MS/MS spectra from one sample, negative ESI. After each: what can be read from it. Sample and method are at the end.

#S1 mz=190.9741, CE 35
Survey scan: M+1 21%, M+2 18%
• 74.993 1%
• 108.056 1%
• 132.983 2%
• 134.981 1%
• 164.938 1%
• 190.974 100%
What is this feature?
Likely inorganic or metal-containing ion. Estimated probability 0.80. RT = 9.3 min

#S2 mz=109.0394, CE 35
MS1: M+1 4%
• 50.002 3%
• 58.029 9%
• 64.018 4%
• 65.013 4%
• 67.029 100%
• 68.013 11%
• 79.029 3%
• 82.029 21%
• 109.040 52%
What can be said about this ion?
Neutral losses: HCN to 82.029, C2H2O to 67.029. Formula: undetermined. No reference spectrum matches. RT = 8.6 min

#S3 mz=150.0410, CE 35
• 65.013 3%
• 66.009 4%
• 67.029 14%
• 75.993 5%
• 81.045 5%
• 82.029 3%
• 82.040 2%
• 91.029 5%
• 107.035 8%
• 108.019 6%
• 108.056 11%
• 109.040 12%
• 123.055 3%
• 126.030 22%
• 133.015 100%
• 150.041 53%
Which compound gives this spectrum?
Neutral losses: NH3 to 133.015. Small ions: 107.035 C3H7O4-. Formula: undetermined. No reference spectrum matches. RT = 8.7 min

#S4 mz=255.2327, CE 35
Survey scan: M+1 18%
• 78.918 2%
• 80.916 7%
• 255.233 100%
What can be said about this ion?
Likely formula C16H32O2 ([M-H]-, ion C16H31O2-). RT = 8.9 min

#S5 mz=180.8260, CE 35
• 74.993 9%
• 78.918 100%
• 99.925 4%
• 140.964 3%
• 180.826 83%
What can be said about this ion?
Likely inorganic or metal-containing ion. Estimated probability 0.80. RT = 9.1 min

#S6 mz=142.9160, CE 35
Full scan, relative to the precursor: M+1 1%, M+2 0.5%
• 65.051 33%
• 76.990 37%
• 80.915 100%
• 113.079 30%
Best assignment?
Likely inorganic or metal-containing ion. A better scan would help confirm this. Estimated probability 0.78. RT = 9.0 min

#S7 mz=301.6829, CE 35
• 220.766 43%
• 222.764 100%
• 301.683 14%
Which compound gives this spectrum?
Likely inorganic or metal-containing ion. Estimated probability 0.80. RT = 9.1 min

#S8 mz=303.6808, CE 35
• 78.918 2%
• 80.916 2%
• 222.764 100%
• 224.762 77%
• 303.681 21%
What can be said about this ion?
Likely inorganic or metal-containing ion. Estimated probability 0.80. RT = 9.2 min

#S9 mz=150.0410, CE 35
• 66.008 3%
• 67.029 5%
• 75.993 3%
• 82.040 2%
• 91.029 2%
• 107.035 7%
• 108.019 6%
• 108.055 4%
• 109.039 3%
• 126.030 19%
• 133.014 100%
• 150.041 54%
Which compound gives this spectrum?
Neutral losses: NH3 to 133.014. Small ions: 107.035 C3H7O4-. Formula: undetermined. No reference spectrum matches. RT = 9.0 min

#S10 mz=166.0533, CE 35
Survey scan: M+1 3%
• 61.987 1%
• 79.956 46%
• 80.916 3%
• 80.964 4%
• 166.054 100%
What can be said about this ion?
Likely inorganic or metal-containing ion. Estimated probability 0.80. RT = 9.2 min

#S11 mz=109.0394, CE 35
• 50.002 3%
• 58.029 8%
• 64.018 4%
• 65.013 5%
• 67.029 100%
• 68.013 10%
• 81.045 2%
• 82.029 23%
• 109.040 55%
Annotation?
Neutral losses: HCN to 82.029, C2H2O to 67.029. Formula: undetermined. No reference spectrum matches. RT = 8.9 min

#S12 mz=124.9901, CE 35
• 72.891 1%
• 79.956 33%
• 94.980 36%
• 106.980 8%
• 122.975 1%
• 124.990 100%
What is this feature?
Likely inorganic or metal-containing ion. Estimated probability 0.80. RT = 8.7 min

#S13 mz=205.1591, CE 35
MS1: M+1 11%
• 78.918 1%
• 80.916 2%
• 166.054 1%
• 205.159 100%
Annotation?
Best ion formula, uncertain: C14H21O-. A better scan would help confirm this. RT = 9.3 min

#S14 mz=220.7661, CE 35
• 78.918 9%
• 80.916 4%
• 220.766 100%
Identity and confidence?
Likely inorganic or metal-containing ion. Estimated probability 0.80. RT = 9.2 min

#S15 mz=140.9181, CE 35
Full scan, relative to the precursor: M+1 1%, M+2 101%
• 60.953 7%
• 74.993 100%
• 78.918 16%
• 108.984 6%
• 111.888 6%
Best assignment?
Likely inorganic or metal-containing ion. A better scan would help confirm this. Estimated probability 0.78. RT = 9.2 min

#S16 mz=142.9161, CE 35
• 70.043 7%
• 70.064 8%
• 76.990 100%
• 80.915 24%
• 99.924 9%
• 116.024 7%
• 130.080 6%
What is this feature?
Likely inorganic or metal-containing ion. A better scan would help confirm this. Estimated probability 0.78. RT = 8.8 min

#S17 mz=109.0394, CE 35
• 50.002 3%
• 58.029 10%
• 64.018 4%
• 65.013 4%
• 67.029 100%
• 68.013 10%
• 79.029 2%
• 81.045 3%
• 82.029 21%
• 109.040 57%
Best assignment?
Neutral losses: HCN to 82.029, C2H2O to 67.029. Formula: undetermined. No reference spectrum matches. RT = 9.1 min

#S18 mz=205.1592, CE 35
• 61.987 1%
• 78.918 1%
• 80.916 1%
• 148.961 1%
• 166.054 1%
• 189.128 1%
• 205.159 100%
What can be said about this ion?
Best ion formula, uncertain: C14H21O-. A better scan would help confirm this. RT = 8.9 min

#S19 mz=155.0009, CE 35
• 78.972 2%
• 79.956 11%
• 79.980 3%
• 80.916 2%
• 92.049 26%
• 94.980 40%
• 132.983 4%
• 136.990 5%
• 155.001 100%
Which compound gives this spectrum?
Likely inorganic or metal-containing ion. Estimated probability 0.80. RT = 9.2 min

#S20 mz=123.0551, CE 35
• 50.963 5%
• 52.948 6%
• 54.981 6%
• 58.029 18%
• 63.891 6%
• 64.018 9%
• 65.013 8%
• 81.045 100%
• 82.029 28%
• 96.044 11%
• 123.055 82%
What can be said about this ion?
Neutral losses: HCN to 96.044, C2H2O to 81.045. Formula: undetermined. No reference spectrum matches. RT = 9.3 min

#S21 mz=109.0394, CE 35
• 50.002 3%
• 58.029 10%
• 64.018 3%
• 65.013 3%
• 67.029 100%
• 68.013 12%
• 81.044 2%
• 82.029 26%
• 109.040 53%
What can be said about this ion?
Neutral losses: HCN to 82.029, C2H2O to 67.029. Formula: undetermined. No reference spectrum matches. RT = 9.3 min

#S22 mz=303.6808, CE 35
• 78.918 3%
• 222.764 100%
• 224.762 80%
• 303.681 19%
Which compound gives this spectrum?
Likely inorganic or metal-containing ion. Estimated probability 0.80. RT = 8.8 min

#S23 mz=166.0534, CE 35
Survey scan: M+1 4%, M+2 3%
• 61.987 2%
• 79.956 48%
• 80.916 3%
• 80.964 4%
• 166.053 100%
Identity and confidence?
Likely inorganic or metal-containing ion. Estimated probability 0.80. RT = 9.0 min

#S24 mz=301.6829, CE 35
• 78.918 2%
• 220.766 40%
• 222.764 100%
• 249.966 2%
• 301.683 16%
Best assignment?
Likely inorganic or metal-containing ion. Estimated probability 0.80. RT = 8.9 min

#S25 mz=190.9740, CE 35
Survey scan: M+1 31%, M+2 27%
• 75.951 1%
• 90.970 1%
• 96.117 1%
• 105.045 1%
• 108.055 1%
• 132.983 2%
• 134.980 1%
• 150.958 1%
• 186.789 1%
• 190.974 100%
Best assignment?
Likely inorganic or metal-containing ion. A better scan would help confirm this. Estimated probability 0.78. RT = 8.9 min

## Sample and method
Mass spectrometer: Q Exactive
Time: 0 hours
Latitude and longitude as deposited: 48.15 N, 123.01 W
Method: HILIC negative mode DDA
Setting: Puget Sound seawater, 8 m depth, summer
Treatment: 13C7,15N-labelled homarine
Material: marine particulate matter on filter
Dose: 90 nM
Project: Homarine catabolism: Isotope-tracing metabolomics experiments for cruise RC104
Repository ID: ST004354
